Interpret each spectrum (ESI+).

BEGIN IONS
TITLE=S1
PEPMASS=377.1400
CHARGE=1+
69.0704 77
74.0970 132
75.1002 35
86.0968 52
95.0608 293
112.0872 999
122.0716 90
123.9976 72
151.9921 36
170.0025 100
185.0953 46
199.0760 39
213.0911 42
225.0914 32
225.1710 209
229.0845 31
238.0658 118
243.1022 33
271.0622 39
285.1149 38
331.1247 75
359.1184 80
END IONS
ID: By mass alone: 122.0716 C6H8N3+, 112.0872 C5H10N3+, 95.0608 C5H7N2+, 86.0968 C5H12N+, 74.0970 C4H12N+, 69.0704 C5H9+. Formula: undetermined. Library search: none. Elutes at 2.4 min.

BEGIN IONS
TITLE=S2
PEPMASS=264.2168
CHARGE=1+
57.0706 97 C4H9+
74.0970 999 C4H12N+
173.0965 22
190.0863 27
204.1019 22
218.0826 56
218.1188 24
232.0961 33
246.0763 25
246.1139 70
246.1486 30
END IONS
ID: Ion formula probably C13H30NO4+. (p = 0.72). Elutes at 2.4 min.

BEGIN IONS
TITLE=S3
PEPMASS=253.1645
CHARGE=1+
59.0498 999 C3H7O+
89.0601 636 C4H9O2+
93.0700 88 C7H9+
103.0756 665 C5H11O2+
105.0699 73 C8H9+
119.0855 83 C9H11+
123.0803 77 C8H11O+
133.0857 89 C6H13O3+
135.0805 78 C9H11O+
137.0591 75
147.0804 88
149.0594 89
161.0958 118
165.0545 75
165.0909 91 C10H13O2+
189.0542 81
189.0905 113
197.1162 81
207.0993 72
208.0962 97
220.2382 77
235.1446 96
END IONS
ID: Ion formula probably C11H25O6+. A better scan would help confirm this. (p = 0.77). Elutes at 2.5 min.
Chance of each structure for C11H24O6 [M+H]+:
  11% 2,5,8,11,14-Pentaoxahexadecan-16-ol, COCCOCCOCCOCCOCCO
  3% COCCOCCOCOCCOCCOC
  86% not listed

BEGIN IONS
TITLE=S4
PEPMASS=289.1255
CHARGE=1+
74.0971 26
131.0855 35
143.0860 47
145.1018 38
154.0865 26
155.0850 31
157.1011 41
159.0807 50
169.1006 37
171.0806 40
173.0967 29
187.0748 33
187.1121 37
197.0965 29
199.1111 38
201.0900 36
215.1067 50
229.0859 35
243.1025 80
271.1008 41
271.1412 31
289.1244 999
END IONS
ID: By mass alone: 171.0806 C12H11O+, 159.0807 C11H11O+, 154.0865 C8H12NO2+, 145.1018 C11H13+, 143.0860 C11H11+, 74.0971 C4H12N+. Formula: undetermined. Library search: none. Elutes at 2.6 min.

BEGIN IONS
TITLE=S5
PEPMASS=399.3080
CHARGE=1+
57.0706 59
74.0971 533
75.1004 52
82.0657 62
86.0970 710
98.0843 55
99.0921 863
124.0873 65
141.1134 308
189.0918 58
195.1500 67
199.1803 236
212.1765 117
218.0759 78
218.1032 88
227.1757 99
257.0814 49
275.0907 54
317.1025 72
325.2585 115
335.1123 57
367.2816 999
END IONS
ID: By mass alone: 124.0873 C6H10N3+, 99.0921 C5H11N2+, 86.0970 C5H12N+, 82.0657 C5H8N+, 74.0971 C4H12N+. Formula: undetermined. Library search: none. Elutes at 2.7 min.

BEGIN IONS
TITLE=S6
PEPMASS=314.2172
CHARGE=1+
59.0498 999 C3H7O+
74.0970 176
89.0602 769 C4H9O2+
103.0757 804 C5H11O2+
133.0860 348 C6H13O3+
147.1016 167 C7H15O3+
177.0918 20
177.1119 67
208.0971 35
219.8128 42
232.0962 25
250.1081 27
278.1027 26
296.1119 49
297.1903 56
END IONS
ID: [M+NH4]+ of C13H28O7, probably hexaethylene glycol monomethyl ether, COCCOCCOCCOCCOCCOCCO. Class: Organooxygen compounds. (p = 0.77). Elutes at 2.9 min.
Chance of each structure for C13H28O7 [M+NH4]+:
  77% hexaethylene glycol monomethyl ether, COCCOCCOCCOCCOCCOCCO
  23% not listed

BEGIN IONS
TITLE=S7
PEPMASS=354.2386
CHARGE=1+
57.0707 105 C4H9+
74.0970 999 C4H12N+
83.0495 29
124.0755 29
159.0798 30
189.0921 30
202.1237 28
218.7859 100
230.0839 31
231.1006 29
232.0981 33
262.1089 58
276.0870 44
290.1039 51
290.1379 34
294.0977 36
308.1118 45
318.0964 46
318.1342 32
319.1181 34
336.1068 79
336.1447 62
END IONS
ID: Composition C18H32N3O4+; not identified further. A better scan would help confirm this. (p = 0.94). Elutes at 3.1 min.
Chance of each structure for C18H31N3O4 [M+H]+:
  14% O=C1CCCCCNC(=O)CCCCC(=O)NC(=O)CCCCCN1 (in silico)
  86% not listed

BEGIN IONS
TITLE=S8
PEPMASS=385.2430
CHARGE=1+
57.0705 29
59.0498 999 C3H7O+
73.0653 22
74.0971 227
75.1004 22
83.0496 29
87.0443 40 C4H7O2+
89.0602 659 C4H9O2+
103.0757 540 C5H11O2+
133.0859 187 C6H13O3+
147.1022 70 C7H15O3+
159.0802 21
173.0956 33
177.1115 20
201.0912 28
205.0854 21
215.1063 32
217.0855 24
220.9798 38
231.1019 21
257.1166 26
END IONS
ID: [M+H]+ of C17H36O9; best candidate, uncertain: COCCOCCOCCOCCOCCOCCOCCOCCO. Class: Organooxygen compounds. (p = 0.69). Elutes at 3.4 min.
Chance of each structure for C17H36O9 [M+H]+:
  69% COCCOCCOCCOCCOCCOCCOCCOCCO
  31% not listed

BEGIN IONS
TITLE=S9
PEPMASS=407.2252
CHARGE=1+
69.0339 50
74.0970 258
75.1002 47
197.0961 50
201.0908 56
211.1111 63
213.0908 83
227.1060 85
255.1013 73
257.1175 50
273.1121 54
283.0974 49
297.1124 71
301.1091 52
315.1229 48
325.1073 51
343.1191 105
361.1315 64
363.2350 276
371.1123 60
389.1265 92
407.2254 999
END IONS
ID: Composition C17H36NaO9+; not identified further. This ion alone may not settle the call. Elutes at 3.5 min.

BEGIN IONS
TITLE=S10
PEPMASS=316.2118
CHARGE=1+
57.0705 78 C4H9+
74.0970 999 C4H12N+
94.0654 20
107.0855 28
121.0650 21
235.0957 36
253.1068 24
281.1036 25
298.1101 26
298.1448 52
END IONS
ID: Ion formula probably C16H30NO5+. (p = 0.57). Elutes at 3.6 min.

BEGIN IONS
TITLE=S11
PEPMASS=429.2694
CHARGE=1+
57.0706 60 C4H9+
59.0498 999 C3H7O+
71.0497 38
73.0475 58
74.0970 775
75.1002 121
87.0441 41 C4H7O2+
89.0603 666 C4H9O2+
91.0579 77
103.0758 525 C5H11O2+
123.0805 42 C8H11O+
133.0858 211 C6H13O3+
135.0801 49 C9H11O+
137.0961 47 C9H13O+
147.1015 71 C7H15O3+
167.0554 64 C5H11O6+
173.0952 41
185.0969 37
203.0701 51 C12H11O3+
215.1073 49 C14H15O2+
359.0265 55
385.8015 37
END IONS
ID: [M+H]+ of C19H40O10; best candidate, uncertain: nonaethylene glycol monomethyl ether, COCCOCCOCCOCCOCCOCCOCCOCCOCCO. Class: Organooxygen compounds. (p = 0.67). Elutes at 3.7 min.
Chance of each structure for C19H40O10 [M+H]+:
  67% nonaethylene glycol monomethyl ether, COCCOCCOCCOCCOCCOCCOCCOCCOCCO
  33% not listed

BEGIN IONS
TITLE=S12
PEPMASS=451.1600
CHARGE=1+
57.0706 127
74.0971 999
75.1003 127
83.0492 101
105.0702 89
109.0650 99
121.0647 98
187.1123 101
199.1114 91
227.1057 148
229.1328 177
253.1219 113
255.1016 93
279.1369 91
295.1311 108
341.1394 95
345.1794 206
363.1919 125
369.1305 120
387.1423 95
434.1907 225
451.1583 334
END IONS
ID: By mass alone: 109.0650 C7H9O+, 105.0702 C8H9+, 83.0492 C5H7O+, 74.0971 C4H12N+. Formula: undetermined. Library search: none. Elutes at 4.3 min.

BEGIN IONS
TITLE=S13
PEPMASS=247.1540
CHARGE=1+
69.0706 980 C5H9+
73.0653 138 C4H9O+
97.0655 286 C6H9O+
105.0701 113 C8H9+
115.0757 999 C6H11O2+
119.0858 127 C9H11+
131.0858 135 C10H11+
143.0857 141 C11H11+
145.1012 301 C11H13+
149.0962 285 C10H13O+
157.1013 177 C12H13+
159.0807 216 C11H11O+
159.1171 321
173.0958 227
173.1327 219
187.1118 300
201.0907 223
201.1263 342
202.1232 120
205.1228 154
229.0961 258
229.1235 129
END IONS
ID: Ion formula probably C12H23O5+. (p = 0.63). Elutes at 5.0 min.

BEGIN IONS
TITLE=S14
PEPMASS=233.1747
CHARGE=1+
55.0550 180 C4H7+
69.0705 902 C5H9+
73.0656 152 C4H9O+
83.0862 260 C6H11+
97.0653 289 C6H9O+
105.0701 110 C8H9+
115.0757 999 C6H11O2+
119.0855 95 C9H11+
131.0852 116 C10H11+
143.0856 68
145.1012 221 C11H13+
149.0593 67
159.0805 141
159.1167 214
173.0963 203
173.1319 137
177.0904 74
187.0754 82
187.1120 283
191.1062 93
205.1226 86
215.1067 88
END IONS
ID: Ion C12H25O4+, likely [M+H]+ of C12H24O4; structure open. (p = 0.80). Elutes at 5.0 min.
Chance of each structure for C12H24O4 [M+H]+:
  8% 6-hydroxyhexyl 6-hydroxyhexanoate, O=C(CCCCCO)OCCCCCCO
  7% 11,12-dihydroxydodecanoic acid, O=C(O)CCCCCCCCCC(O)CO
  3% 10,11-dihydroxydodecanoic acid, CC(O)C(O)CCCCCCCCC(=O)O
  82% not listed

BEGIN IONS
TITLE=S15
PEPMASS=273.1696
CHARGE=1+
69.0706 999 C5H9+
73.0289 144 C3H5O2+
74.0970 117
79.0548 118 C6H7+
97.0654 209 C6H9O+
99.0444 323 C5H7O2+
115.0756 247 C6H11O2+
141.0912 653 C8H13O2+
143.0853 118 C11H11+
157.1014 170 C12H13+
159.1013 408 C8H15O3+
171.1167 163 C13H15+
183.1169 111 C14H15+
185.0957 144
185.1321 134
199.1116 179
213.0907 97
213.1274 97
227.1060 192
227.1426 109
255.1011 159
255.1378 98
END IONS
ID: Ion formula probably C14H25O5+. (p = 0.77). Elutes at 5.1 min.

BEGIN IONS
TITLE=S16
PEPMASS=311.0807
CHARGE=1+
68.0501 69 C4H6N+
83.0496 68 C5H7O+
92.0499 122 C6H6N+
107.0859 81 C8H11+
108.0448 498 C6H6NO+
135.0806 74 C9H11O+
147.0803 68 C10H11O+
155.0690 95
156.0114 880 C6H6NO2S+
156.0768 999 C6H10N3O2+
159.1166 74
173.0955 72
187.1123 71
205.1229 85
209.1329 68
218.0229 138 C6H8N3O4S+
218.8888 193
219.1375 73
223.1113 71
245.1044 253 C12H13N4O2+
247.1344 68
311.0808 767 C12H15N4O4S+ precursor
END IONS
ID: [M+H]+ of C12H14N4O4S; best candidate, uncertain: Sulfadimethoxine, COc1cc(NS(=O)(=O)c2ccc(N)cc2)nc(OC)n1. Class: Benzene and substituted derivatives. (p = 0.51). Elutes at 5.6 min.
Chance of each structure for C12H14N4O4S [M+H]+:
  51% Sulfadimethoxine, COc1cc(NS(=O)(=O)c2ccc(N)cc2)nc(OC)n1
  15% sulphamoprine, COc1cc(OC)nc(NS(=O)(=O)c2ccc(N)cc2)n1
  8% Sulfadoxine, COc1ncnc(NS(=O)(=O)c2ccc(N)cc2)c1OC
  26% not listed

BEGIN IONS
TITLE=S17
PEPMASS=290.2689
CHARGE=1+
57.0705 51 C4H9+
70.0657 94 C4H8N+
71.0859 19
88.0763 271 C4H10NO+
102.0917 128 C5H12NO+
184.2046 16
228.2322 775 C14H30NO+
272.1359 17
272.2585 57 C16H34NO2+
290.2689 999 C16H36NO3+ precursor
END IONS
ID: Tentatively 2-[decyl-[2-(2-hydroxyethoxy)ethyl]amino]ethanol, CCCCCCCCCCN(CCO)CCOCCO or a related isomer (C16H35NO3, [M+H]+). Class: Organonitrogen compounds. (p = 0.69). Elutes at 5.8 min.
Chance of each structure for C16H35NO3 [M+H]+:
  69% 2-[decyl-[2-(2-hydroxyethoxy)ethyl]amino]ethanol, CCCCCCCCCCN(CCO)CCOCCO
  31% not listed

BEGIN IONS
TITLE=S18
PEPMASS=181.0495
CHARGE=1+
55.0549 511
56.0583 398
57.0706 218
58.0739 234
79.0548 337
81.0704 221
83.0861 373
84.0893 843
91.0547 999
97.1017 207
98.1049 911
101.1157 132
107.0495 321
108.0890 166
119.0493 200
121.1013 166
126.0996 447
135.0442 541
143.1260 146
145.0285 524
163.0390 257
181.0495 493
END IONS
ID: Composition C9H9O4+; not identified further. Elutes at 5.8 min.

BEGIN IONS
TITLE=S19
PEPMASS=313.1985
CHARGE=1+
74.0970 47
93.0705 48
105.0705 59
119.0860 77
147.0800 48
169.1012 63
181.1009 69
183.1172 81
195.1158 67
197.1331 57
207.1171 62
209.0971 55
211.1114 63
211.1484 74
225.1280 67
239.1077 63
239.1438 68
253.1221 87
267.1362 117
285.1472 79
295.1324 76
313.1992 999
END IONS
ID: Composition C15H30NaO5+; not identified further. This ion alone may not settle the call. Elutes at 5.9 min.

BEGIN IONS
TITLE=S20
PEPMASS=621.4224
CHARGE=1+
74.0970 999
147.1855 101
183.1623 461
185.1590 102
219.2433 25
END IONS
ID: By mass alone: 74.0970 C4H12N+. Tentative formulas, best first: C33H57N4O7+ (57% of fragment height). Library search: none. Elutes at 6.3 min.

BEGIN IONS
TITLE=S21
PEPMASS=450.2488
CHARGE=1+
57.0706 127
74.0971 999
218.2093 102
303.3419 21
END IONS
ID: By mass alone: 74.0971 C4H12N+. Tentative formulas, best first: C24H36NO7+ (48% of fragment height). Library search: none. Elutes at 6.6 min.

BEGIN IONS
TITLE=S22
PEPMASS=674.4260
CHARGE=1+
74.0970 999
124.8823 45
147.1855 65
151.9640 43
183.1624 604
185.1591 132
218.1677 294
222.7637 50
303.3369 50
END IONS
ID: By mass alone: 74.0970 C4H12N+. Tentative formulas, best first: C38H60NO9+ (61% of fragment height). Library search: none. Elutes at 6.6 min.

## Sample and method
Source given for the study: environmental samples
Mass spectrometer: Q Exactive
This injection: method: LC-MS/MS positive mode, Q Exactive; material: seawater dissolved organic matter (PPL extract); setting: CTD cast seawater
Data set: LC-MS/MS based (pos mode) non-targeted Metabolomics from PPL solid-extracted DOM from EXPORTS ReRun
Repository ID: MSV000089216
